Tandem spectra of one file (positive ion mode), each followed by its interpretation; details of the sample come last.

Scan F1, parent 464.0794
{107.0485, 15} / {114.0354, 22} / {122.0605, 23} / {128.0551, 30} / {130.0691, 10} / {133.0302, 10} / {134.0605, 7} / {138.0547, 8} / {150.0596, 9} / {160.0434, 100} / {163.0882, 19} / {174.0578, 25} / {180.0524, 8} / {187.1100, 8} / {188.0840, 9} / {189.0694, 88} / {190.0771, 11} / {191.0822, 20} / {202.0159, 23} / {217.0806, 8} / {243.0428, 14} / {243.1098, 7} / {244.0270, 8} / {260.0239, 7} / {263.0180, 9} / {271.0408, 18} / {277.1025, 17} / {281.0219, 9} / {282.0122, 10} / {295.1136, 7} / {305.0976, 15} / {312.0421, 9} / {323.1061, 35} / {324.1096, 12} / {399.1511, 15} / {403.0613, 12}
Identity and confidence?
Small ions: 138.0547 C7H8NO2+, 122.0605 C7H8NO+. Formula: undetermined. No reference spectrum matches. Observed at 0.5 min.

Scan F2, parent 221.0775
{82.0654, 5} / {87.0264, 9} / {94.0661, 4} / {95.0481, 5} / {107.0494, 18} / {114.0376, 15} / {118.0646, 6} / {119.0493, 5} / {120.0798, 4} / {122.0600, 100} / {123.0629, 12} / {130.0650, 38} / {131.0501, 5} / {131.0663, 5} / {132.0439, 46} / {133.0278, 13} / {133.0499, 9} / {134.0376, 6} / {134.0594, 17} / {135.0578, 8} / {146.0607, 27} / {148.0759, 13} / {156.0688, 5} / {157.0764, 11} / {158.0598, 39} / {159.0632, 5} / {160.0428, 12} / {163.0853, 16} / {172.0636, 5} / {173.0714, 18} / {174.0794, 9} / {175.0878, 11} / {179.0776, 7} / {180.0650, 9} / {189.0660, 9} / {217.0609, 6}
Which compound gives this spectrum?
Small ions: 118.0646 C8H8N+, 107.0494 C7H7O+. Formula: undetermined. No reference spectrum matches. Observed at 0.7 min.

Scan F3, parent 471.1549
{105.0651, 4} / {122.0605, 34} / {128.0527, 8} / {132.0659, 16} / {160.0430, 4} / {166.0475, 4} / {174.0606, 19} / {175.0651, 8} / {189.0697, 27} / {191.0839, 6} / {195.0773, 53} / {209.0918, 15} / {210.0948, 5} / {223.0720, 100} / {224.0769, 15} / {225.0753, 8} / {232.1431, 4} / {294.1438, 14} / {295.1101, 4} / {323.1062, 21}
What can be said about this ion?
Ion C19H27N4O8S+, likely [M+H]+ of C19H26N4O8S; structure open. This scan alone may not settle the call. Confidence 0.72. Observed at 0.7 min.
Peaks:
  105.0651 C3H9N2O2+
  122.0605 C7H8NO+
  128.0527 C6H10NS+
  132.0659 C5H10NO3+
  160.0430 C6H10NO2S+
  191.0839 C7H15N2O2S+
  209.0918 C10H13N2O3+
  223.0720 C10H11N2O4+
  294.1438 C14H20N3O4+
  295.1101 C14H19N2O3S+
  323.1062 C15H19N2O4S+

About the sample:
Source: Acinonyx jubatus
Mass spectrometer: maXis
Treatment: Special Beef diet
Material: feces
Health: healthy
Project: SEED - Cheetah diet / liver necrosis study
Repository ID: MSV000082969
